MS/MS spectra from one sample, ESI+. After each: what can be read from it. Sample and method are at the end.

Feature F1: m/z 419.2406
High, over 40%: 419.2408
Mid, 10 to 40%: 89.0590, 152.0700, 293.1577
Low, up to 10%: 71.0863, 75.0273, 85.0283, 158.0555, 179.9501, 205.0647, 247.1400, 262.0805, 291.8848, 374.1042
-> Ion formula probably C22H36NaO6+. This ion alone may not settle the call. Retention 0.9 min.

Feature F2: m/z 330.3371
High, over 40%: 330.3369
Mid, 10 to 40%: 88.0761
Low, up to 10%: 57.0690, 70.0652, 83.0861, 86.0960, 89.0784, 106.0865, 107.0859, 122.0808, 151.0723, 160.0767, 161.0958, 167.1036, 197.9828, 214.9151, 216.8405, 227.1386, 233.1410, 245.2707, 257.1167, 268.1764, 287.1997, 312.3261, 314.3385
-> Ion formula probably C20H44NO2+. (p = 0.81). Retention 1.5 min.
Annotated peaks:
57.0690 C4H9+
70.0652 C4H8N+
83.0861 C6H11+
86.0960 C5H12N+
88.0761 C4H10NO+
106.0865 C4H12NO2+
107.0859 C8H11+
312.3261 C20H42NO+
330.3369 precursor
Candidates, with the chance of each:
2-[hexadecyl(2-hydroxyethyl)amino]ethanol, CCCCCCCCCCCCCCCCN(CCO)CCO as [M+H]+, p=17%
eicosanoate, CCCCCCCCCCCCCCCCCCCC(=O)O as [M+NH4]+, p=3%
other, p=80%

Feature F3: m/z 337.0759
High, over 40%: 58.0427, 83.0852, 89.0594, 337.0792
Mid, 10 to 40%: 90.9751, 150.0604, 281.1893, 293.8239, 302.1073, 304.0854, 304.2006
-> Small ions: 89.0594 C4H9O2+, 83.0852 C6H11+. Possible markers: 89.0594 (polyethylene glycol unit). Retention 1.9 min.

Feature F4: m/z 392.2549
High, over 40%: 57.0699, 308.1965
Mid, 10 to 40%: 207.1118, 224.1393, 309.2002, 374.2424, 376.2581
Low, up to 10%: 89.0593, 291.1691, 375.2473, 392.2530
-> C21H34N3O4+; most likely C21H33N3O4 as [M+H]+. No structure assigned. (p = 0.75). Retention 2.0 min.
Annotated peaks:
57.0699 C4H9+
207.1118 C11H15N2O2+
224.1393 C11H18N3O2+
291.1691 C16H23N2O3+
308.1965 C16H26N3O3+
374.2424 C21H32N3O3+
392.2530 precursor
Candidates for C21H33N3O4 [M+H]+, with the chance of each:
CC(C)(C)C(=O)Nc1cc(NC(=O)C(C)(C)C)c(O)c(NC(=O)C(C)(C)C)c1 (in silico), p=19%
other, p=81%

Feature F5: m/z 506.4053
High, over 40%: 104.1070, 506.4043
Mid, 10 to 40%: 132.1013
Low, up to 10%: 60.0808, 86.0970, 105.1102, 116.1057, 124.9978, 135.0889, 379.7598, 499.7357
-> Small ions: 132.1013 C6H14NO2+, 104.1070 C5H14NO+, 60.0808 C3H10N+. Possible markers: 104.1070 (choline). Candidate ion formulas, none certain: C27H56NO7+, score 0.63. Retention 2.1 min.

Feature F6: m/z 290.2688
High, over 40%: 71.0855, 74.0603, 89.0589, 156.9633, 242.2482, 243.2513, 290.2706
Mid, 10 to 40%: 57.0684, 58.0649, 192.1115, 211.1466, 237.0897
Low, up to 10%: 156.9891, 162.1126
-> Small ions: 162.1126 C7H16NO3+, 74.0603 C3H8NO+, 71.0855 C5H11+, 58.0649 C3H8N+. Retention 2.3 min.

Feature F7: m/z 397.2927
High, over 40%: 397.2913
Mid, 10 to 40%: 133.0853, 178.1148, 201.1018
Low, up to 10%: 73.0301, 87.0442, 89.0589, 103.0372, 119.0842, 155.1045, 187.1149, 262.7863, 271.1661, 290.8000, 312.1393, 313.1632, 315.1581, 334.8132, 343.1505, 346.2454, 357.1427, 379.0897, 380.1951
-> Small ions: 133.0853 C6H13O3+, 87.0442 C4H7O2+. Possible markers: 133.0853 (polyethylene glycol unit). Retention 3.1 min.

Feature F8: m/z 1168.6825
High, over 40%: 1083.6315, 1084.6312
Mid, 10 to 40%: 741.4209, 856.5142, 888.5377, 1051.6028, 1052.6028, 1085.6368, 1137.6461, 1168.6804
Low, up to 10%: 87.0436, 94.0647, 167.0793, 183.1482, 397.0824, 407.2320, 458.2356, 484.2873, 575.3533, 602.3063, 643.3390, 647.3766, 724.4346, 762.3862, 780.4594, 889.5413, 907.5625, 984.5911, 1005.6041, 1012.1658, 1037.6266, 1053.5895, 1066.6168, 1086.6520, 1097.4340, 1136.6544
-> Small ions: 94.0647 C6H8N+, 87.0436 C4H7O2+. Retention 4.2 min.

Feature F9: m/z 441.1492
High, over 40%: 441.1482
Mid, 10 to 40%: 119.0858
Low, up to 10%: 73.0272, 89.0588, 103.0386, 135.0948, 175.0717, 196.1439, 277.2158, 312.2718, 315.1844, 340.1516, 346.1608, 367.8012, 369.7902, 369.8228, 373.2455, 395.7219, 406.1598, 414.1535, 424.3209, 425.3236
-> Small ions: 119.0858 C9H11+, 103.0386 C4H7O3+. Retention 4.6 min.

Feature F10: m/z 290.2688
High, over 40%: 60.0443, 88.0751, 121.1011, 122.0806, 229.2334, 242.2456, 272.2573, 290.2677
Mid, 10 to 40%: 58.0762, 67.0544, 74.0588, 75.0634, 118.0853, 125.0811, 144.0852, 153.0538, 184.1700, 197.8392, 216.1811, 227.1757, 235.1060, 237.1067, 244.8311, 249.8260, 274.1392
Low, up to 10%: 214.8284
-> C16H36NO3+; most likely C16H35NO3 as [M+H]+. No structure assigned. Retention 4.8 min.

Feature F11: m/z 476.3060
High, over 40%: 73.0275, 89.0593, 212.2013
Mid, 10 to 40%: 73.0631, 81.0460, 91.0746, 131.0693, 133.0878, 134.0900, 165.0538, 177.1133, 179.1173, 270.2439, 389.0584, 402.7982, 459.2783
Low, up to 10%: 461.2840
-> Ion formula probably C20H46NO11+. (p = 0.79). Retention 4.9 min.
Annotated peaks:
73.0275 C3H5O2+
89.0593 C4H9O2+
91.0746 C4H11O2+
131.0693 C6H11O3+
165.0538 C9H9O3+
212.2013 C13H26NO+
459.2783 C20H43O11+

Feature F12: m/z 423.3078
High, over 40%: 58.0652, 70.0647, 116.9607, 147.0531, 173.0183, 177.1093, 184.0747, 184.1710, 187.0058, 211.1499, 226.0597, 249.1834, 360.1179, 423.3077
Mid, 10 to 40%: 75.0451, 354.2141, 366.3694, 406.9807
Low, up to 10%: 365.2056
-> Small ions: 70.0647 C4H8N+, 58.0652 C3H8N+. Possible markers: 70.0647 (proline immonium). Retention 5.5 min.

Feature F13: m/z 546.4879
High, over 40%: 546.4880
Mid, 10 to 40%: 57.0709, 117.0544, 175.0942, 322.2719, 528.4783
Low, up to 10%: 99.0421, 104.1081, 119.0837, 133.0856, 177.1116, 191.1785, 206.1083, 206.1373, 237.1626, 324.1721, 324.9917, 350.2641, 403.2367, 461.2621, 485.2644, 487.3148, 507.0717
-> Ion formula probably C35H64NO3+. A better scan would help confirm this. Retention 5.6 min.

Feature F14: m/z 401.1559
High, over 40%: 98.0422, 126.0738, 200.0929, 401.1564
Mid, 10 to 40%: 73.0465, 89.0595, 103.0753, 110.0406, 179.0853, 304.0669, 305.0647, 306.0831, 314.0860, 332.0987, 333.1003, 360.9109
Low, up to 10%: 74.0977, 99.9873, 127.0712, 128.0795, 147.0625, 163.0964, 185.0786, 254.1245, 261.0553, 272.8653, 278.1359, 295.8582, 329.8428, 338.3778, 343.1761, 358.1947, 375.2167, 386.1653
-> Small ions: 163.0964 C7H15O4+, 103.0753 C5H11O2+, 89.0595 C4H9O2+. Possible markers: 89.0595 (polyethylene glycol unit). Retention 6.1 min.

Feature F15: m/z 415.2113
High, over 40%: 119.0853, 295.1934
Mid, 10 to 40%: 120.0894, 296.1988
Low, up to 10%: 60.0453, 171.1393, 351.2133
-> Ion formula probably C24H31O6+. (p = 0.69). Retention 6.2 min.
Annotated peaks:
119.0853 C9H11+

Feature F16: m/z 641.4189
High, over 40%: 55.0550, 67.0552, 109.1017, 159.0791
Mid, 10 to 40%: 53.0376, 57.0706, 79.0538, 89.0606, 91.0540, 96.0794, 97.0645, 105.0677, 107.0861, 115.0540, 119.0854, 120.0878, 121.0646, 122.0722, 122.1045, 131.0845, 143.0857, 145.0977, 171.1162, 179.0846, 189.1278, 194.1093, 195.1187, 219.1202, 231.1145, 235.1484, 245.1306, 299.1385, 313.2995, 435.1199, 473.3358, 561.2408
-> Ion formula probably C42H57O5+. A better scan would help confirm this. (p = 0.88). Retention 6.6 min.
Annotated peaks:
53.0376 C4H5+
55.0550 C4H7+
57.0706 C4H9+
79.0538 C6H7+
91.0540 C7H7+
97.0645 C6H9O+
107.0861 C8H11+
109.1017 C8H13+
115.0540 C9H7+
119.0854 C9H11+
121.0646 C8H9O+
122.0722 C8H10O+•
131.0845 C10H11+
143.0857 C11H11+
171.1162 C13H15+
179.0846 C14H11+
189.1278 C13H17O+
194.1093 C15H14+•
235.1484 C18H19+
Candidates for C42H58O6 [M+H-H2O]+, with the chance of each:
Fucoxanthin, CC(=O)OC1CC(C)(C)C(=C=CC(C)=CC=CC(C)=CC=CC=C(C)C=CC=C(C)C(=O)CC23OC2(C)CC(O)CC3(C)C)C(C)(O)C1, p=30%
other, p=70%

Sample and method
Species: Tunicata
Mass spectrometer: 6545 Q-TOF LC/MS
Preparation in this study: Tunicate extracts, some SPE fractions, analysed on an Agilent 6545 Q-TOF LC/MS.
Method: Agilent 6545 Q-TOF LC/MS
Material: tunicate
Study: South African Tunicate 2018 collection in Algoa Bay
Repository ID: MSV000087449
